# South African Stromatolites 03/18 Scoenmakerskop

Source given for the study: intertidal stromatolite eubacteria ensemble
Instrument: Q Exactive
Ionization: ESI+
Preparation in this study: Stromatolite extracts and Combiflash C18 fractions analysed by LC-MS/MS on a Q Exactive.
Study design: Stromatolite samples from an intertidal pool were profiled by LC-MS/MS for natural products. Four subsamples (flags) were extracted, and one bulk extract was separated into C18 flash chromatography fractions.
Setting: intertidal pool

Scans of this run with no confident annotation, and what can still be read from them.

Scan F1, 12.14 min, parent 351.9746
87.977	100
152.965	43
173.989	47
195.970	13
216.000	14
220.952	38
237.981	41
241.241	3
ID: Likely inorganic or metal-containing ion.

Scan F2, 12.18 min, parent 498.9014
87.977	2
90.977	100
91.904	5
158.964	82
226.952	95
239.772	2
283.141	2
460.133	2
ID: Reads as salt cluster ion (C7H3O10F6Na6+).

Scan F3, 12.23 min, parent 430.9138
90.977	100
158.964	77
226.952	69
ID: Reads as salt cluster ion (C6H6O12Na7+).

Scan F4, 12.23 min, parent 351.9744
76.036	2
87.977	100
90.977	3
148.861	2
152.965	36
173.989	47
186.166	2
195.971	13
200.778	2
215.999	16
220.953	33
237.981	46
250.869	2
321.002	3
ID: Likely inorganic or metal-containing ion.

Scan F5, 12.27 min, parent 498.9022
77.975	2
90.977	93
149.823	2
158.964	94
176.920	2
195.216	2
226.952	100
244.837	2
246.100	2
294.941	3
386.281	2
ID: Reads as salt cluster ion (C7H3O10F6Na6+).

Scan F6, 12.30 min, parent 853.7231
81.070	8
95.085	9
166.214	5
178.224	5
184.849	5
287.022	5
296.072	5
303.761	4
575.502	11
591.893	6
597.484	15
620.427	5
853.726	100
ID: Ion C53H98NaO6+, likely [M+Na]+ of C53H98O6; structure open. Class: Glycerolipids. This scan alone may not settle the call.
Annotated peaks: 853.726 C53H98NaO6+ precursor | 597.484 C37H66NaO4+ | 95.085 C7H11+ | 81.070 C6H9+

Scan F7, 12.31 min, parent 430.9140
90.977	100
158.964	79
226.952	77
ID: Reads as salt cluster ion (C6H6O12Na7+).

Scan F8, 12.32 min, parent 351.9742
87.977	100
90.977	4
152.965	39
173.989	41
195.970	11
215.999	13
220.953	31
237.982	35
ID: Likely inorganic or metal-containing ion.

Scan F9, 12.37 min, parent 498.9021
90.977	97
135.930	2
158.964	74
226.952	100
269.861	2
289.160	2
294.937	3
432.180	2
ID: Reads as salt cluster ion (C7H3O10F6Na6+).

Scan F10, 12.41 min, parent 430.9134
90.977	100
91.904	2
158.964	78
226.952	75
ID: Reads as salt cluster ion (C6H6O12Na7+).

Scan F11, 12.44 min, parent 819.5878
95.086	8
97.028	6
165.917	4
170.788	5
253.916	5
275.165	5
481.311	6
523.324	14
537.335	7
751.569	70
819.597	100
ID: By mass alone: 97.028 C5H5O2+, 95.086 C7H11+. No formula scored well. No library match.

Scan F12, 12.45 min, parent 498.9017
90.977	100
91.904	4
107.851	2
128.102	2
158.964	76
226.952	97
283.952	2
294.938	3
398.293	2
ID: Reads as salt cluster ion (C7H3O10F6Na6+).

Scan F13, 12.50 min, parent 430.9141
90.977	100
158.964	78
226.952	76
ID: Reads as salt cluster ion (C6H6O12Na7+).

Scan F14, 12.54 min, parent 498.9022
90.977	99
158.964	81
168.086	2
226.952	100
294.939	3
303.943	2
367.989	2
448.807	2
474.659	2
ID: Reads as salt cluster ion (C7H3O10F6Na6+).

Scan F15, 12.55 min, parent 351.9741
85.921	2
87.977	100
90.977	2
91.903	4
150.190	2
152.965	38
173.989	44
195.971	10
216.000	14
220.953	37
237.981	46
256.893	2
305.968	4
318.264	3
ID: Likely inorganic or metal-containing ion.

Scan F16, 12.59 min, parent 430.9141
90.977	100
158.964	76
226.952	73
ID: Reads as salt cluster ion (C6H6O12Na7+).

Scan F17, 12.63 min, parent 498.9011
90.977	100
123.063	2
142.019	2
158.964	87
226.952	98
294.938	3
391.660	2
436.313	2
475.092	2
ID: Reads as salt cluster ion (C7H3O10F6Na6+).

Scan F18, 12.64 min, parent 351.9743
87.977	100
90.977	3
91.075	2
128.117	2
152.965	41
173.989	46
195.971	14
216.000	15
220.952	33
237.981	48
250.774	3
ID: Likely inorganic or metal-containing ion.

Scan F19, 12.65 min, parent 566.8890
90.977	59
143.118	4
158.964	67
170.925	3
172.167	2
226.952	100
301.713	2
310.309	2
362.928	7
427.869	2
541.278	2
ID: Likely inorganic or metal-containing ion.

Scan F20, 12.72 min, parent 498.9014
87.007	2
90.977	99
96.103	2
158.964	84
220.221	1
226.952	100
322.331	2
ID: Reads as salt cluster ion (C7H3O10F6Na6+).

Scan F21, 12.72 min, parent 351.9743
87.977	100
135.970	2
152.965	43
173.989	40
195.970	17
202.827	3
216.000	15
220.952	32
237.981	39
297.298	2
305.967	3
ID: Likely inorganic or metal-containing ion.

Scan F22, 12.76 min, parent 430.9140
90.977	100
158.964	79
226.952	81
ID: Reads as salt cluster ion (C6H6O12Na7+).

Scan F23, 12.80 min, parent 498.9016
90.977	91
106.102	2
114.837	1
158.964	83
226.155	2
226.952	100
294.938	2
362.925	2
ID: Reads as salt cluster ion (C7H3O10F6Na6+).

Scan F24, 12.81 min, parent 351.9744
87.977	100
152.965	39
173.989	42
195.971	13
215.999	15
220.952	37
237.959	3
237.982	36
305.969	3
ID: Likely inorganic or metal-containing ion.

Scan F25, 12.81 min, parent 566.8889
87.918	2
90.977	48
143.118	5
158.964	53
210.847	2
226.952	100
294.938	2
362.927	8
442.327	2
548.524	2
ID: Likely inorganic or metal-containing ion.

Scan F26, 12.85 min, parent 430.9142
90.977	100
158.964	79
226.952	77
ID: Reads as salt cluster ion (C6H6O12Na7+).

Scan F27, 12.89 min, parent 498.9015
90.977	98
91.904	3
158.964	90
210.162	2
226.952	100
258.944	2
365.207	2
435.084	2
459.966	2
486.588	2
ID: Reads as salt cluster ion (C7H3O10F6Na6+).

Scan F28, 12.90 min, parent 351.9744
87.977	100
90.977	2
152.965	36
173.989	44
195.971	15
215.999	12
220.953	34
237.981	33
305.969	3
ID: Likely inorganic or metal-containing ion.

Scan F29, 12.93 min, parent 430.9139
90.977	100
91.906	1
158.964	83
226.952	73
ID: Reads as salt cluster ion (C6H6O12Na7+).
